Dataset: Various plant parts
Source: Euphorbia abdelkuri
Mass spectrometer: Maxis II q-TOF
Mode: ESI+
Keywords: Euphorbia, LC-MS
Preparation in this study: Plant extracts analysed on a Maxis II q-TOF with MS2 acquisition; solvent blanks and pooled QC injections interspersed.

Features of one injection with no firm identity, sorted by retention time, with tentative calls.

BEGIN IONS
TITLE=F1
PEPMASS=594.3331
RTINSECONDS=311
225.1271 23 C16H17O+
239.1433 19 C17H19O+
249.1627 19 C19H21+
267.1746 75 C19H23O+
277.1584 23 C20H21O+
285.1843 46 C19H25O2+
295.1691 90
296.1719 19
313.1793 100
314.1830 25
331.1893 23 C20H27O4+
355.1900 26 C22H27O4+
373.2008 27 C22H29O5+
475.2316 42 C26H35O8+ (C5H13NO2 lost)
476.2328 19
515.2620 31 C29H39O8+ (C2H9NO2 lost)
517.2779 85 C29H41O8+ (C2H7NO2 lost)
518.2817 28
END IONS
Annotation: Tentative composition C31H48NO10+. Another ion of the same compound would help confirm this.

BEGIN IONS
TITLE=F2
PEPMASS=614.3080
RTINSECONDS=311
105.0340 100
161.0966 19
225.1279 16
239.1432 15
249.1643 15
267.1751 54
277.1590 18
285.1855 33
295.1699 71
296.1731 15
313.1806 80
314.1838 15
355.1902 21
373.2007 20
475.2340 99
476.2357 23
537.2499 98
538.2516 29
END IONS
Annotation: Tentative formulas, best first: C30H49NO10P+ (100% of fragment height); C37H44NO7+ (100% of fragment height).

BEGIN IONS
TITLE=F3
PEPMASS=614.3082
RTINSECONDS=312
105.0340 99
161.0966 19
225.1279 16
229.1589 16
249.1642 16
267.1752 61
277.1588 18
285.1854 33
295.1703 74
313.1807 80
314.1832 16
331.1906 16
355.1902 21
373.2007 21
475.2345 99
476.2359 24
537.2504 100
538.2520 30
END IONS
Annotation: Tentative formulas, best first: C30H49NO10P+ (100% of fragment height).

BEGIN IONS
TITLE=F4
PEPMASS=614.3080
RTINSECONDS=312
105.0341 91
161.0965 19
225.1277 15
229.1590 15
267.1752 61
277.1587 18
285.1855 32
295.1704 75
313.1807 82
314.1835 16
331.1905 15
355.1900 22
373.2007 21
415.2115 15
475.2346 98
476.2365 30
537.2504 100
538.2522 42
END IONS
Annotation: Tentative formulas, best first: C30H49NO10P+ (100% of fragment height); C37H44NO7+ (100% of fragment height).

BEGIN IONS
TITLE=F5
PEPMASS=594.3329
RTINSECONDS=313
225.1277 23 C16H17O+
229.1580 19 C16H21O+
249.1639 18 C19H21+
267.1745 72 C19H23O+
268.1770 17
277.1582 19 C20H21O+
285.1839 44 C19H25O2+
295.1687 86
296.1723 21
313.1796 92
314.1831 22
331.1888 20 C20H27O4+
355.1900 25 C22H27O4+
373.2000 27 C22H29O5+
431.2053 18 C24H31O7+ (C7H17NO3 lost)
475.2322 27 C26H35O8+ (C5H13NO2 lost)
517.2776 100 C29H41O8+ (C2H7NO2 lost)
518.2809 32
END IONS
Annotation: Tentative composition C31H48NO10+. This scan alone may not settle the call.

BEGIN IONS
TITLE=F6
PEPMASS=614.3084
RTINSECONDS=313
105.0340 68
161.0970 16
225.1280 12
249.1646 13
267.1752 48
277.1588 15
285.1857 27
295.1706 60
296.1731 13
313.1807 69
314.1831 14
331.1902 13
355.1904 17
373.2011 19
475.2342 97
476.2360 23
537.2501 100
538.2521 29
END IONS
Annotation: Tentative formulas, best first: C30H49NO10P+ (100% of fragment height).

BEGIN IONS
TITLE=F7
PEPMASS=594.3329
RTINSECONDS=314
187.1122 17 C13H15O+
225.1275 19 C16H17O+
229.1590 18 C16H21O+
249.1648 19 C19H21+
267.1746 72 C19H23O+
268.1772 17
277.1577 21 C20H21O+
285.1845 44 C19H25O2+
295.1686 88
313.1793 98
314.1836 21
331.1900 24 C20H27O4+
355.1903 27 C22H27O4+
373.1998 33 C22H29O5+
431.2038 21 C24H31O7+ (C7H17NO3 lost)
475.2309 25 C26H35O8+ (C5H13NO2 lost)
517.2789 100 C29H41O8+ (C2H7NO2 lost)
518.2817 33
END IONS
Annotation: Tentative composition C31H48NO10+. This scan alone may not settle the call.

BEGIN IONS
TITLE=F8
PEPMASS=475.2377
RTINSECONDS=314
147.0814 17 C10H11O+
161.0961 38 C11H13O+
171.1148 14 C13H15+
173.0970 17 C12H13O+
209.1321 19 C16H17+
237.1283 13 C17H17O+
267.1731 50 C19H23O+
277.1573 19 C20H21O+ (C6H14O7 lost)
279.1735 50 C20H23O+ (C6H12O7 lost)
285.1850 29 C19H25O2+ (C7H10O6 lost)
295.1688 77
296.1720 23
297.1844 22 C20H25O2+ (C6H10O6 lost)
313.1803 86
355.1875 22 C22H27O4+ (C4H8O4 lost)
373.1991 21 C22H29O5+ (C4H6O3 lost)
415.2077 14 C24H31O6+ (C2H4O2 lost)
475.2327 100 precursor
END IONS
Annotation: Tentative composition C26H35O8+. This scan alone may not settle the call.

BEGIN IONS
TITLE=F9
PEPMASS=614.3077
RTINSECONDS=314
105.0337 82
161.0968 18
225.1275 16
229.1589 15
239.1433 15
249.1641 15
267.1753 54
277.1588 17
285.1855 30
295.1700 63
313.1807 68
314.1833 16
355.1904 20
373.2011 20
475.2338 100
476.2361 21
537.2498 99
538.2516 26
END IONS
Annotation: Tentative formulas, best first: C30H49NO10P+ (100% of fragment height).

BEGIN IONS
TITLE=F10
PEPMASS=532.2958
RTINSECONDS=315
83.0487 6 C5H7O+
211.1120 5 C15H15O+
225.1279 7 C16H17O+
237.1270 8 C17H17O+
239.1068 5 C16H15O2+
249.1628 6 C19H21+
253.1227 6 C17H17O2+
267.1736 26 C19H23O+
268.1776 5
277.1586 26 C20H21O+
295.1695 100
296.1726 24
313.1794 28
314.1824 6
337.1788 20 C22H25O3+ (C7H17NO5 lost)
355.1894 23 C22H27O4+ (C7H15NO4 lost)
356.1923 6
395.2213 7 C25H31O4+ (C4H11NO4 lost)
END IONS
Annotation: Likely formula C29H38O8 ([M+NH4]+, ion C29H42NO8+). Likely class: Prenol lipids. This scan alone may not settle the call.

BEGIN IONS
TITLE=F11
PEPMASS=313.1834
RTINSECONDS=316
123.0822 8
163.0731 8 C10H11O2+ (C10H14O lost)
171.0839 6
171.1201 7
183.1181 6 C14H15+ (C6H10O3 lost)
189.1243 6
207.1159 10 C16H15+ (C4H10O3 lost)
211.1077 7
225.1266 8 C16H17O+ (C4H8O2 lost)
243.1358 6 C16H19O2+ (C4H6O lost)
249.1570 6
253.1263 6
267.1769 25 C19H23O+ (CH2O2 lost)
277.1569 9 C20H21O+ (2 H2O lost)
285.1849 6 C19H25O2+ (CO lost)
295.1696 34
296.1748 7
313.1799 100
END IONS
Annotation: Tentative composition C20H25O3+. This scan alone may not settle the call.

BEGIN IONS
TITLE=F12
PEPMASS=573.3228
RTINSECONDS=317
115.0545 74 C9H7+
131.0475 12 C9H7O+
175.0735 15 C11H11O2+
181.1026 12 C14H13+
199.1099 14 C14H15O+
209.0961 49 C15H13O+
209.1297 14
211.1121 12 C15H15O+
219.1358 12
225.1286 14 C16H17O+
227.1059 31 C15H15O2+
267.1749 59 C19H23O+
277.1570 27
283.1675 13
285.1863 21 C19H25O2+
295.1683 100
313.1792 97
314.1789 14 C12H28NO8+
END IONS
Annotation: Tentative composition C31H45N2O8+. Another ion of the same compound would help confirm this.

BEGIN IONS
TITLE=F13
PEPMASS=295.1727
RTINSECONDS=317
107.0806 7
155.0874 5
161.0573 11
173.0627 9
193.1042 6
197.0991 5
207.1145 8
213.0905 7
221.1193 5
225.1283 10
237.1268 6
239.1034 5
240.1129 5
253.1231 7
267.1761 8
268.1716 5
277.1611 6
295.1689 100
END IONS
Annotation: Tentative composition C20H23O2+. This scan alone may not settle the call.

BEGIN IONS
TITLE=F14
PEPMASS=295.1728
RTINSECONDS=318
161.0610 16 C10H9O2+ (C10H14 lost)
161.0968 9 C11H13O+ (C9H10O lost)
175.0752 6 C11H11O2+ (C9H12 lost)
185.0971 6 C13H13O+ (C7H10O lost)
201.0911 8 C13H13O2+ (C7H10 lost)
207.1185 5 C16H15+ (C4H8O2 lost)
213.1014 5
221.1276 6
222.1441 5
227.1159 6
237.1262 6 C17H17O+ (C3H6O lost)
238.1367 6
239.1077 8 C16H15O2+ (C4H8 lost)
239.1482 11
249.1647 12 C19H21+ (CH2O2 lost)
267.1756 12 C19H23O+ (CO lost)
277.1637 7
295.1691 100
END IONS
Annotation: Tentative composition C20H23O2+. This scan alone may not settle the call.

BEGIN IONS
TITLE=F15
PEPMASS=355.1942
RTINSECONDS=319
173.1023 12
183.1194 15
211.1178 16
225.1241 21
235.1106 11 C17H15O+ (C5H12O3 lost)
237.1310 14
249.1613 12 C19H21+ (C3H6O4 lost)
253.1160 11
255.1314 12
267.1730 46 C19H23O+ (C3H4O3 lost)
273.1126 16 C16H17O4+ (C6H10 lost)
277.1631 15
288.9187 10
295.1703 100
296.1705 23
313.1769 48
337.1745 43
355.1907 65 precursor
END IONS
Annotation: Tentative composition C22H27O4+. This scan alone may not settle the call.

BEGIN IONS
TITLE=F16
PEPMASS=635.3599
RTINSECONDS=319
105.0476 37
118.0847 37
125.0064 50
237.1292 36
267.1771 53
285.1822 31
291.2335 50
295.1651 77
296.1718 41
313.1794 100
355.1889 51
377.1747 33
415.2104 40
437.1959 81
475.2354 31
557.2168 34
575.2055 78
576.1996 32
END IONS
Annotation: Low-mass fragments fit 118.0847 C5H12NO2+.

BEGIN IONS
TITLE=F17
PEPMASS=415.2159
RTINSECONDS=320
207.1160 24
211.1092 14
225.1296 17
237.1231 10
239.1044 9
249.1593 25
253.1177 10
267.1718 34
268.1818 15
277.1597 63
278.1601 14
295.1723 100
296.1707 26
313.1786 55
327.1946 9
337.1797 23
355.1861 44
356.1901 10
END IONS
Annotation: Likely calcium adduct ion: CaC18H35N2O6+.

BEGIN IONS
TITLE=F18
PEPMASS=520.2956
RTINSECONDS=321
211.1109 5 C15H15O+
231.1038 5
237.1257 10 C17H17O+
238.1334 6
249.1617 5 C19H21+
267.1739 27 C19H23O+
268.1763 8
269.1887 8 C19H25O+
277.1578 14 C20H21O+
285.1826 8 C19H25O2+
295.1690 100
296.1738 32
297.1836 18 C20H25O2+
313.1803 35
314.1847 15
315.1922 10 C20H27O3+
337.1800 8
355.1883 9 C22H27O4+ (C6H15NO4 lost)
END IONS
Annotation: Likely formula C28H38O8 ([M+NH4]+, ion C28H42NO8+). Likely class: Prenol lipids.

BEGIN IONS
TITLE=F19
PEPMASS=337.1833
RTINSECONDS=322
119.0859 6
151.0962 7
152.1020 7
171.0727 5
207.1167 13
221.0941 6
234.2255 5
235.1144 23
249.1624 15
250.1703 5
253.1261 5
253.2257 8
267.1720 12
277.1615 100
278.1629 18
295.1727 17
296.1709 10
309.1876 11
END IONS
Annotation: Losses from the precursor: CO to 309.1876, C2H4O2 to 277.1615.

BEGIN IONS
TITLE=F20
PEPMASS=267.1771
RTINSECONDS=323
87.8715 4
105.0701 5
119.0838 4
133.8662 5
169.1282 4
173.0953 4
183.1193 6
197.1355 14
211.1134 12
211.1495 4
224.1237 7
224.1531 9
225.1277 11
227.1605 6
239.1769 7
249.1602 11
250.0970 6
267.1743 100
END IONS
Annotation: Tentative composition C19H23O+. This scan alone may not settle the call.

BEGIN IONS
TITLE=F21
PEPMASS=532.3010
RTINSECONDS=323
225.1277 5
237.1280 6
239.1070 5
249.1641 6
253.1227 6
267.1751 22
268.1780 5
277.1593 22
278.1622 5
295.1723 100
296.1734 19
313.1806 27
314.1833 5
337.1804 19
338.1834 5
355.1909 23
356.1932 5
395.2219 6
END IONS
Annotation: Tentative formulas, best first: C26H47NO8P+ (100% of fragment height).

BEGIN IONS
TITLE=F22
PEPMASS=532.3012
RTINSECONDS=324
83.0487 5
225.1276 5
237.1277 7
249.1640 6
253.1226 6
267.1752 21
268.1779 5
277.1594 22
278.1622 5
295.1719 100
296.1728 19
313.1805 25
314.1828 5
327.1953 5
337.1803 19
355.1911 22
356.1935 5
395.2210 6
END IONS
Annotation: Tentative formulas, best first: C26H47NO8P+ (100% of fragment height).

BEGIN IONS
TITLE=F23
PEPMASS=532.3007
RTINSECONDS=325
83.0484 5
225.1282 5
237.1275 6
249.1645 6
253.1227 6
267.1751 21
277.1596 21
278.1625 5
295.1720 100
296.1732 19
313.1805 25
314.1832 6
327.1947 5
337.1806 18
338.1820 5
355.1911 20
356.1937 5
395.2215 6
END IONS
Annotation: Tentative formulas, best first: C26H47NO8P+ (100% of fragment height).

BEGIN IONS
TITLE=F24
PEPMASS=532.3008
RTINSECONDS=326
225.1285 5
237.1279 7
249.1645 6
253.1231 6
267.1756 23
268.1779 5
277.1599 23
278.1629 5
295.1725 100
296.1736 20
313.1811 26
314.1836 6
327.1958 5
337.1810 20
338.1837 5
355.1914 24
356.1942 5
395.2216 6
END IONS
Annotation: Tentative formulas, best first: C26H47NO8P+ (100% of fragment height).

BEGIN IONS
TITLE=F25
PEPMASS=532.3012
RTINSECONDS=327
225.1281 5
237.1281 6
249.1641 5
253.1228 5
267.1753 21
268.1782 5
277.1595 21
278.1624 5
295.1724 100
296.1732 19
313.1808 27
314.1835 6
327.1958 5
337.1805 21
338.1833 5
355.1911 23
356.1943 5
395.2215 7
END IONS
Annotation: Tentative formulas, best first: C26H47NO8P+ (100% of fragment height).
